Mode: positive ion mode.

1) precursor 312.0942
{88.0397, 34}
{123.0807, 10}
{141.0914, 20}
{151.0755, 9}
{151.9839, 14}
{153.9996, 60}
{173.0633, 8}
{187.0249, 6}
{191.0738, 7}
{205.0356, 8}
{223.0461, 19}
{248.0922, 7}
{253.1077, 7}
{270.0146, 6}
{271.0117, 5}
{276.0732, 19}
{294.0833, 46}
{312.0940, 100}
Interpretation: Likely metal adduct ion. Energy setting: 15.

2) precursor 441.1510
{129.0662, 11} C5H9N2O2+
{130.0500, 19} C5H8NO3+
{136.0756, 12} C8H10NO+
{247.1082, 100} C13H15N2O3+
{259.0767, 9}
{265.0690, 10}
{265.1048, 23}
{265.1193, 32} C13H17N2O4+
{265.1414, 11}
{284.0922, 12} C16H14NO4+
{288.0721, 27} C11H14NO8+
{293.0594, 8}
{309.0540, 9}
{310.0548, 7}
{405.1290, 7} C19H21N2O8+ (loss of 2 H2O)
{423.1411, 54} C19H23N2O9+ (loss of H2O)
{423.1766, 10}
{441.1472, 35} C19H25N2O10+ precursor
Interpretation: Ion formula probably C19H25N2O10+. Energy setting: 20.

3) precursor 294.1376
{74.0338, 3}
{77.0059, 100} C2H5OS+
{88.0395, 12} C3H6NO2+
{91.0543, 6} C7H7+
{94.0324, 92} C2H8NOS+
{149.0237, 4}
{161.0651, 3}
{178.2272, 12}
{180.0117, 3}
{208.0060, 4}
{216.2384, 3}
{231.1123, 3}
{248.0918, 4}
{251.8990, 4}
{253.0385, 4}
{271.0115, 3}
{271.0490, 10}
{276.1222, 3}
Interpretation: Ion formula probably C12H24NO5S+. Energy setting: 25.

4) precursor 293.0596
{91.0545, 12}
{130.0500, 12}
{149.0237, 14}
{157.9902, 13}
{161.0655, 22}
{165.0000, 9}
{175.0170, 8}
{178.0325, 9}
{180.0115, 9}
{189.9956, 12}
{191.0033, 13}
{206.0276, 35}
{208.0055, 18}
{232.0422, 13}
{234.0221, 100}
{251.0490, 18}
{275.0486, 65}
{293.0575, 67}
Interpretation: Neutral losses: H2O to 275.0486, C2H2O to 251.0490. Candidate ion formulas, none certain: C13H13N2O4S+ (70% of fragment height); C7H14N2NaO9+ (57% of fragment height). Top candidate: [M+H]+ of C13H12N2O4S. Under C13H13N2O4S+: assigned ions: 275.0486 C13H11N2O3S+, 251.0490 C11H11N2O3S+, 234.0221 C11H8NO3S+, 232.0422 C12H10NO2S+, 206.0276 C10H8NO2S+, 180.0115 C8H6NO2S+, 178.0325 C9H8NOS+, 175.0170 C5H7N2O3S+, 165.0000 C8H5O2S+, 157.9902 C5H4NO3S+, 149.0237 C8H5O3+, 130.0500 C5H8NO3+, 91.0545 C7H7+. Energy setting: 25.

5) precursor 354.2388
{56.9648, 7}
{58.0652, 100} C3H8N+
{70.0651, 10} C4H8N+
{72.0809, 4} C4H10N+
{82.0649, 4} C5H8N+
{84.0809, 38} C5H10N+
{91.0543, 19} C7H7+
{98.0598, 6} C5H8NO+
{116.1067, 13} C6H14NO+
{128.1067, 6} C7H14NO+
{135.0440, 4}
{144.1019, 5} C7H14NO2+
{163.0389, 4} C9H7O3+
{164.9993, 8}
{196.0966, 8} C10H14NO3+
{200.8942, 9}
{218.9043, 12}
{241.1544, 15} C12H21N2O3+
Interpretation: C18H32N3O4+; most likely C18H31N3O4 as [M+H]+. No structure assigned. Energy setting: 60.

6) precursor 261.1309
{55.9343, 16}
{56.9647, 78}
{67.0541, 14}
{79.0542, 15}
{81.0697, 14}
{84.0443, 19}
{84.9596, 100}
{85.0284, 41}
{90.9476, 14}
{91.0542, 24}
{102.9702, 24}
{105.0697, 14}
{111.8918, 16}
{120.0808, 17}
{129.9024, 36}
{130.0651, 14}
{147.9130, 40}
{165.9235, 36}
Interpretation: Low-mass fragments fit 120.0808 C8H10N+, 105.0697 C8H9+, 91.0542 C7H7+, 84.0443 C4H6NO+, 81.0697 C6H9+, 79.0542 C6H7+, 67.0541 C5H7+. Energy setting: 50.

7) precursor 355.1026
{163.0391, 100} C9H7O3+
{177.0546, 2}
{179.0693, 4}
{198.0374, 4}
{214.0922, 6}
{234.0217, 5}
{241.1551, 4}
{253.0385, 11}
{271.0491, 4}
{272.0090, 4}
{275.0476, 8}
{290.8899, 2}
{293.0587, 4}
{308.9003, 6}
{332.9963, 4}
Interpretation: Tentatively Chlorogenic Acid, O=C(C=Cc1ccc(O)c(O)c1)OC1CC(O)(C(=O)O)CC(O)C1O or a related isomer (C16H18O9, [M+H]+). Energy setting: 25.
Structure candidates for C16H18O9 [M+H]+, most likely first: Chlorogenic Acid, O=C(C=Cc1ccc(O)c(O)c1)OC1CC(O)(C(=O)O)CC(O)C1O: 0.35; O=C(C=Cc1ccc(O)c(O)c1)C1C(O)C(O)C(O)CC1(O)C(=O)O: 0.09; Cryptochlorogenic acid, O=C(C=Cc1ccc(O)c(O)c1)OC1C(O)CC(O)(C(=O)O)CC1O: 0.05; 1-Caffeoylquinic acid, O=C(C=Cc1ccc(O)c(O)c1)OC1(C(=O)O)CC(O)C(O)C(O)C1: 0.04; O=C(C=Cc1ccc(O)c(O)c1)OC(=O)C1(O)CC(O)C(O)C(O)C1: 0.04; other: 0.43

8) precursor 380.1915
{56.9647, 10}
{57.0698, 16} C4H9+
{69.0698, 15} C5H9+
{83.0853, 10} C6H11+
{85.0282, 11} C4H5O2+
{109.1012, 100} C8H13+
{113.0599, 22} C6H9O2+
{126.0913, 44} C7H12NO+
{127.1117, 44} C8H15O+
{130.0648, 13} C9H8N+
{156.1381, 13} C9H18NO+
{181.0172, 10}
{186.1488, 48} C10H20NO2+
{194.0488, 23}
{199.0278, 62}
{210.0435, 9}
{212.0595, 44}
{217.0382, 51}
Interpretation: C16H30NO9+; most likely C16H29NO9 as [M+H]+. No structure assigned. A better scan would help confirm this. Energy setting: 50.

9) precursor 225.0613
{61.0108, 17} C2H5S+
{67.0544, 8} C5H7+
{71.0493, 34} C4H7O+
{95.0493, 16} C6H7O+
{100.1122, 12}
{113.0599, 100} C6H9O2+
{115.0578, 31} C6H11S+
{135.0919, 5}
{143.0526, 24} C7H11OS+ (loss of CH6O2S)
{161.0634, 16} C7H13O2S+ (loss of CH4OS)
{177.0582, 12} C7H13O3S+ (loss of CH4S)
{182.0112, 13}
{182.9952, 17}
{183.9928, 12}
{207.0092, 6}
{207.0510, 22} C8H15O2S2+ (loss of H2O)
{207.0652, 11}
{207.1146, 5}
Interpretation: C8H17O3S2+; most likely C8H16O3S2 as [M+H]+. No structure assigned. Energy setting: 20.

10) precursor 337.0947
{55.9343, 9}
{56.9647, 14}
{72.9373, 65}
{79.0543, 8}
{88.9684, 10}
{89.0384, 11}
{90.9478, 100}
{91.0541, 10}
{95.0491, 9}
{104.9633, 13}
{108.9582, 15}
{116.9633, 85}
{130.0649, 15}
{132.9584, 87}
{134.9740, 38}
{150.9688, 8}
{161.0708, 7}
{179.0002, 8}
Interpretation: Low-mass fragments fit 161.0708 C9H9N2O+, 130.0649 C9H8N+, 95.0491 C6H7O+, 91.0541 C7H7+, 89.0384 C7H5+, 79.0543 C6H7+. Energy setting: 80.

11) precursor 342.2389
{58.0652, 12} C3H8N+
{60.0808, 9} C3H10N+
{70.0653, 100} C4H8N+
{85.0286, 27} C4H5O2+
{96.0810, 42} C6H10N+
{112.1123, 44} C7H14N+
{124.0760, 41} C7H10NO+
{137.0599, 8} C8H9O2+
{138.0629, 8}
{142.0863, 15} C7H12NO2+
{158.1175, 12} C8H16NO2+
{166.0870, 15} C9H12NO2+
{168.0895, 23} C8H12N2O2+•
{209.1651, 39} C12H21N2O+
{220.9896, 31}
{229.1547, 10} C11H21N2O3+
{255.1704, 18} C13H23N2O3+ (loss of C4H9NO)
{259.0390, 8}
Interpretation: C17H32N3O4+; most likely C17H31N3O4 as [M+H]+. No structure assigned. A better scan would help confirm this. Energy setting: 50.

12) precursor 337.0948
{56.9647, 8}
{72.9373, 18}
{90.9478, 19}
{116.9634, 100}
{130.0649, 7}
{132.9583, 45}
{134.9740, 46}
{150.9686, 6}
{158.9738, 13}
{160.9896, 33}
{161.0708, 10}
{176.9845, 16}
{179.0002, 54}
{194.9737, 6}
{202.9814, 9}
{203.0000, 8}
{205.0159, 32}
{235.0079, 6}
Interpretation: Low-mass fragments fit 161.0708 C9H9N2O+, 130.0649 C9H8N+. Energy setting: 60.

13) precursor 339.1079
{88.0394, 2}
{121.0283, 4}
{145.0649, 12} C10H9O+
{162.0552, 3}
{163.0390, 2}
{163.0754, 100} C10H11O2+
{216.0775, 2}
{251.0431, 6}
{259.0972, 4} C15H15O4+ (loss of CH4O4)
{295.0682, 7}
{297.9691, 2}
{303.0864, 9} C16H15O6+ (loss of 2 H2O)
Interpretation: Ion formula probably C16H19O8+. Energy setting: 20.

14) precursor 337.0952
{61.0397, 2}
{161.0210, 1}
{161.0709, 5} C9H9N2O+
{163.0390, 3} C9H7O3+
{199.0213, 3}
{210.0218, 2}
{233.0262, 2}
{249.0417, 5}
{252.0432, 4} C12H11ClNO3+ (loss of C4H7NO)
{257.0765, 1}
{257.1283, 2} C15H17N2O2+ (loss of CHClO2)
{264.0611, 2}
{275.0029, 4}
{277.0181, 5}
{293.0683, 15} C14H14ClN2O3+ (loss of C2H4O)
{295.0277, 4}
{319.0389, 2}
{337.0944, 100} C16H18ClN2O4+ precursor
Interpretation: Ion formula probably C16H18ClN2O4+. Energy setting: 20.

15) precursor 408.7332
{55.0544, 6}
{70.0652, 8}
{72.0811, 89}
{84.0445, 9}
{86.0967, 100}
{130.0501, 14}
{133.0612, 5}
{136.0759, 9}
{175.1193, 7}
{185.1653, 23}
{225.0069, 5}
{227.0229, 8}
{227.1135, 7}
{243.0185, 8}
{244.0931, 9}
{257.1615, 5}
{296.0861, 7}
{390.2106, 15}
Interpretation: Low-mass fragments fit 136.0759 C8H10NO+, 130.0501 C5H8NO3+, 86.0967 C5H12N+, 84.0445 C4H6NO+, 72.0811 C4H10N+, 70.0652 C4H8N+, 55.0544 C4H7+. Energy setting: 40.

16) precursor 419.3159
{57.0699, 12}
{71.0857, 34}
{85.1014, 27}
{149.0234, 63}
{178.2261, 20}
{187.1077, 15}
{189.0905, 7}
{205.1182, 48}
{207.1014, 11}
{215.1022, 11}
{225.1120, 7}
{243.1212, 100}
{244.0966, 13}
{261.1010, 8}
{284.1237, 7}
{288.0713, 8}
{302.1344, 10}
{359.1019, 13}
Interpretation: Ion formula probably C26H43O4+. Much of the strong signal is not assigned to this ion. Energy setting: 20.

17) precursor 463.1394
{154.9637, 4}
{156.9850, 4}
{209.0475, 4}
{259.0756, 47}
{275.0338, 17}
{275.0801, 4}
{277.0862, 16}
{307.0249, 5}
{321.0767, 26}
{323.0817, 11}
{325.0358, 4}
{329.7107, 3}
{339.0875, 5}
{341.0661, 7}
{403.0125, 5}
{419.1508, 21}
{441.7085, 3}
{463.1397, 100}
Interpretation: Neutral losses: CO2 to 419.1508. Energy setting: 20.

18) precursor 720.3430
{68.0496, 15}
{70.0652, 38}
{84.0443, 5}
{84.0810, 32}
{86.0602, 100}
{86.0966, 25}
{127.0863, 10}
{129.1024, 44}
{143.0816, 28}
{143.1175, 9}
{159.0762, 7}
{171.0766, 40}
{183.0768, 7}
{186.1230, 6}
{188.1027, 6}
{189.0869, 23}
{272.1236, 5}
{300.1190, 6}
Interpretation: Low-mass fragments fit 171.0766 C7H11N2O3+, 159.0762 C6H11N2O3+, 143.0816 C6H11N2O2+, 129.1024 C6H13N2O+, 86.0966 C5H12N+, 86.0602 C4H8NO+, 84.0810 C5H10N+, 84.0443 C4H6NO+, 70.0652 C4H8N+, 68.0496 C4H6N+. Energy setting: 60.

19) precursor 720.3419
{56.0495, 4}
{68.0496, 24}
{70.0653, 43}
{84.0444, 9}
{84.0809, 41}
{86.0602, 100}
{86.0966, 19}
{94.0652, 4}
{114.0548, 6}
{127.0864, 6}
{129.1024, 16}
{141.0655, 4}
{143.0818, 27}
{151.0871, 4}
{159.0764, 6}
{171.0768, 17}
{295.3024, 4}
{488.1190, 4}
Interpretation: Low-mass fragments fit 171.0768 C7H11N2O3+, 159.0764 C6H11N2O3+, 143.0818 C6H11N2O2+, 129.1024 C6H13N2O+, 127.0864 C6H11N2O+, 114.0548 C5H8NO2+, 86.0966 C5H12N+, 86.0602 C4H8NO+, 84.0809 C5H10N+, 84.0444 C4H6NO+, 70.0653 C4H8N+, 68.0496 C4H6N+. Energy setting: 80.

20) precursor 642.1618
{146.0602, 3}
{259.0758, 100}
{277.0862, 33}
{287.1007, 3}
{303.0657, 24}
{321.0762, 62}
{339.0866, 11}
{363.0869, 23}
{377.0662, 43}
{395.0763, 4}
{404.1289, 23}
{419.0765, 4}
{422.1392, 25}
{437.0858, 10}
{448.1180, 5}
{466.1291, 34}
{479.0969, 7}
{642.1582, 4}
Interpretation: Neutral losses: C6H8O6 to 466.1291. Candidate ion formulas, none certain: C34H28NO12+ (94% of fragment height). Under C34H28NO12+: assigned ions: 479.0969 C25H19O10+, 466.1291 C28H20NO6+, 448.1180 C28H18NO5+, 422.1392 C27H20NO4+, 404.1289 C27H18NO3+, 395.0763 C21H15O8+, 377.0662 C21H13O7+, 363.0869 C21H15O6+, 339.0866 C19H15O6+, 321.0762 C19H13O5+, 303.0657 C19H11O4+, 277.0862 C18H13O3+, 259.0758 C18H11O2+. Energy setting: 25.

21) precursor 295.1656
{84.0810, 1}
{120.0810, 1}
{161.1076, 24} C10H13N2+
{175.0869, 1}
{203.1182, 1}
{231.1131, 6} C13H15N2O2+ (loss of C2H8O2)
{253.0388, 1}
{295.1655, 100} C15H23N2O4+ precursor
Interpretation: C15H23N2O4+; most likely C15H22N2O4 as [M+H]+. No structure assigned. A better scan would help confirm this. Energy setting: 30.

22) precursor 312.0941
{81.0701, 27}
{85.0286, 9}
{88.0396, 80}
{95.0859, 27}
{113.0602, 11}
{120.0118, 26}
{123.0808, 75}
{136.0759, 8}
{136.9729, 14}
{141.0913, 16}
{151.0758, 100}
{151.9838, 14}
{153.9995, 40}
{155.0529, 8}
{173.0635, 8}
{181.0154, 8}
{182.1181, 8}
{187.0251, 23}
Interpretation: Low-mass fragments fit 151.0758 C9H11O2+, 141.0913 C8H13O2+, 136.0759 C8H10NO+, 123.0808 C8H11O+, 113.0602 C6H9O2+, 95.0859 C7H11+, 88.0396 C3H6NO2+, 85.0286 C4H5O2+, 81.0701 C6H9+. Candidate ion formulas, none certain: C11H22NO5S2+ (97% of fragment height). Energy setting: 30.

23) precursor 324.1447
{60.0810, 14} C3H10N+
{85.0287, 40} C4H5O2+
{91.0542, 3}
{121.0287, 100} C7H5O2+
{144.0811, 6} C10H10N+
{144.1022, 9} C7H14NO2+
{163.0394, 12} C9H7O3+
{176.0707, 4}
{177.0546, 4}
{178.0581, 5}
{181.0499, 17} C9H9O4+
{255.9478, 3}
{258.0449, 3}
{260.0401, 21}
{264.1040, 3}
{265.0715, 4}
{280.9791, 6}
{324.1446, 43} C16H22NO6+ precursor
Interpretation: Ion formula probably C16H22NO6+. Energy setting: 30.

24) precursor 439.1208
{51.9004, 2}
{52.9669, 3}
{110.0037, 3}
{118.0394, 3}
{207.0648, 6} C11H11O4+
{209.8855, 3}
{239.0513, 3}
{250.7624, 2}
{263.0380, 11} C7H12NaO9+
{263.0887, 100} C12H16NaO5+
{315.2120, 3}
{359.1619, 3}
{370.1159, 3}
{398.0523, 3}
{421.0578, 5}
{421.1298, 3}
{439.1205, 65} C18H24NaO11+ precursor
Interpretation: Ion formula probably C18H24NaO11+. A better scan would help confirm this. Energy setting: 20.

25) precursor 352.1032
{114.0663, 3}
{176.0709, 100} C10H10NO2+
{194.0814, 7} C10H12NO3+
{260.0922, 25} C14H14NO4+ (loss of C2H4O4)
{311.0331, 10}
{316.0823, 3}
{329.0437, 2}
{334.0937, 5} C16H16NO7+ (loss of H2O)
{334.1236, 2}
{352.1037, 68} C16H18NO8+ precursor
Interpretation: C16H18NO8+; most likely C16H17NO8 as [M+H]+. No structure assigned. Energy setting: 10.

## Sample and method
Study organism: Homo sapiens
Data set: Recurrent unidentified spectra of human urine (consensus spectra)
